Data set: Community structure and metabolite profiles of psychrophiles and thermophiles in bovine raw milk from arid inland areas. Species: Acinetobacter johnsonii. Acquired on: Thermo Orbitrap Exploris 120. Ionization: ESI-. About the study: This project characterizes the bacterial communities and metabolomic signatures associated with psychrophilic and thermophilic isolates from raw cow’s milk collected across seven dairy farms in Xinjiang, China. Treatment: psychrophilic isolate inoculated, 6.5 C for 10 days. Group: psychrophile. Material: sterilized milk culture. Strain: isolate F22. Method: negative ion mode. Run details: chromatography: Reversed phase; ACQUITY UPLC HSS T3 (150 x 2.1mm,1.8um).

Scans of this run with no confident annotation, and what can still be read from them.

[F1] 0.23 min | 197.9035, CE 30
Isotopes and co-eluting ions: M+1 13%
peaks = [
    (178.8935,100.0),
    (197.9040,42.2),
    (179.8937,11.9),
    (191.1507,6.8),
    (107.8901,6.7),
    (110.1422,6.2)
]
Reads as inorganic or metal-containing ion.

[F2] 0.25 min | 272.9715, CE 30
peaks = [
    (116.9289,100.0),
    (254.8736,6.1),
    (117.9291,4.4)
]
Reads as inorganic or metal-containing ion. The spectrum may be mixed.

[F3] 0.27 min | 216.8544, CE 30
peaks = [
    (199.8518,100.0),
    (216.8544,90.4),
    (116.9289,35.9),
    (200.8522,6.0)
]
Reads as inorganic or metal-containing ion.

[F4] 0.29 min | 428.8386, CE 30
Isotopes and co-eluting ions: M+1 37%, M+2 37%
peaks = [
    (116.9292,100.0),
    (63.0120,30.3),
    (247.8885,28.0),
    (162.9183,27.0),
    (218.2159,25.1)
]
Reads as inorganic or metal-containing ion.

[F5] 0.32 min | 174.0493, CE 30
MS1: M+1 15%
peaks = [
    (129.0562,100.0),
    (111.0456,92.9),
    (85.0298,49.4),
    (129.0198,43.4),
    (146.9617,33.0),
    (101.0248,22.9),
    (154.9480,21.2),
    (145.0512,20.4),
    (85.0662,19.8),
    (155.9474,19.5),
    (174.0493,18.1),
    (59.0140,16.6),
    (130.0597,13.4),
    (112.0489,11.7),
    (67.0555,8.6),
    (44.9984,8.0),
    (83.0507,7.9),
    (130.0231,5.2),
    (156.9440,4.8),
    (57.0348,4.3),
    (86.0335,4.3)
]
C7H9O5-; most likely C7H10O5 as [M-H]-. No structure assigned. What was isolated is the M+1 isotope of that ion.

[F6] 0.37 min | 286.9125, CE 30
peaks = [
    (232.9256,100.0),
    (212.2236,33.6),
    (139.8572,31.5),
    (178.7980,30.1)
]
Reads as inorganic or metal-containing ion. This scan alone may not settle the call.

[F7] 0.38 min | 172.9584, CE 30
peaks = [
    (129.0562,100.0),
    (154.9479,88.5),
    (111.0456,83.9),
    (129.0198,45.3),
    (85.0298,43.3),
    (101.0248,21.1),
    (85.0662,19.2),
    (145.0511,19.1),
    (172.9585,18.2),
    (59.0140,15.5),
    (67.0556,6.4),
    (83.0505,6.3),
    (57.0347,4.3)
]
Neutral losses: H2O to 154.9479. No formula scored well. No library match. The spectrum may be mixed.

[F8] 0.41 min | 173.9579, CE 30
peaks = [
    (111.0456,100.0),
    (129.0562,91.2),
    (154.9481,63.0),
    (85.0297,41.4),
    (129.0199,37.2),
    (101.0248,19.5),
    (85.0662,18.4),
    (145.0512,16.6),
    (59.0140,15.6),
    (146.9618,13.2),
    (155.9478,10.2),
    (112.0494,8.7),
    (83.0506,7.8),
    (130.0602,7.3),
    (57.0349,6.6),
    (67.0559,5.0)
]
No formula scored well. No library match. The spectrum may be mixed.

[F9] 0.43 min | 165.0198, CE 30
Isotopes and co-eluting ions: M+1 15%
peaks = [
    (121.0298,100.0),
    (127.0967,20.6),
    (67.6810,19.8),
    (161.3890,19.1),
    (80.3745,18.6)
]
C8H5O4-; most likely C8H6O4 as [M-H]-. No structure assigned. This scan alone may not settle the call.
Assigned peaks: m/z 121.0298 C7H5O2- loss of CO2

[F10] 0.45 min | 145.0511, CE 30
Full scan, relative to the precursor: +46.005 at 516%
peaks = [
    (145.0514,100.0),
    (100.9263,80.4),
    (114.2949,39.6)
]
Composition C6H9O4-; not identified further. This scan alone may not settle the call. Some main peaks are unassigned, so the spectrum may be mixed.

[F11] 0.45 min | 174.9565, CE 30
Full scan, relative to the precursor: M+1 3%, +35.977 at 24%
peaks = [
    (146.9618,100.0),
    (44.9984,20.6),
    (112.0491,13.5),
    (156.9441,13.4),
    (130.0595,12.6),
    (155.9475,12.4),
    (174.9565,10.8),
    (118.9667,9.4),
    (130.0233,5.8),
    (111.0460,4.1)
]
Reads as inorganic or metal-containing ion. This scan alone may not settle the call.

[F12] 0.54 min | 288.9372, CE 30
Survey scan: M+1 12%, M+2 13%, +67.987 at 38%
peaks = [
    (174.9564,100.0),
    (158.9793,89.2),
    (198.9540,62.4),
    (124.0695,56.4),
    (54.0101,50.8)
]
Reads as inorganic or metal-containing ion.

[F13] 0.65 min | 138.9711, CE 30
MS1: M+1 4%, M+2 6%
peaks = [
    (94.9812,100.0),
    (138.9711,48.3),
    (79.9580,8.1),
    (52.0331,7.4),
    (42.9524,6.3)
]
Tentatively Sulfoacetic acid, O=C(O)CS(=O)(=O)O (C2H4O5S, [M-H]-). Likely class: Organic sulfonic acids and derivatives.
Assigned peaks: m/z 94.9812 CH3O3S- loss of CO2; m/z 138.9711 C2H3O5S- (precursor)
Ranked candidates for C2H4O5S [M-H]-: 0.63 Sulfoacetic acid, O=C(O)CS(=O)(=O)O; 0.06 carboxy methanesulfonate, CS(=O)(=O)OC(=O)O; 0.03 methoxy(oxo)methanesulfonic acid, COC(=O)S(=O)(=O)O; 0.28 none of these

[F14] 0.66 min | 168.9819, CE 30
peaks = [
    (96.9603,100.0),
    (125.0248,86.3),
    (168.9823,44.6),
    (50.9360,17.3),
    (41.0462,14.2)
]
C3H5O6S-; most likely C3H6O6S as [M-H]-. No structure assigned. The spectrum may be mixed.

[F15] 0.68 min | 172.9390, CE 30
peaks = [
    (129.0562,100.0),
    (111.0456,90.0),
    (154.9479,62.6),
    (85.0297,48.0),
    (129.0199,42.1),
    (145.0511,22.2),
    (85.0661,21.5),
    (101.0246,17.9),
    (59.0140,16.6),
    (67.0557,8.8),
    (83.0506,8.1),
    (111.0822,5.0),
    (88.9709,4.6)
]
No formula scored well. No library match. The spectrum may be mixed.

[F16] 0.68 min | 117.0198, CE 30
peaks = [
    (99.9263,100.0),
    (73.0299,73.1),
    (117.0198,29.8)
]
[M-H]- of C4H6O4, probably Succinic acid, O=C(O)CCC(=O)O. The spectrum may be mixed.
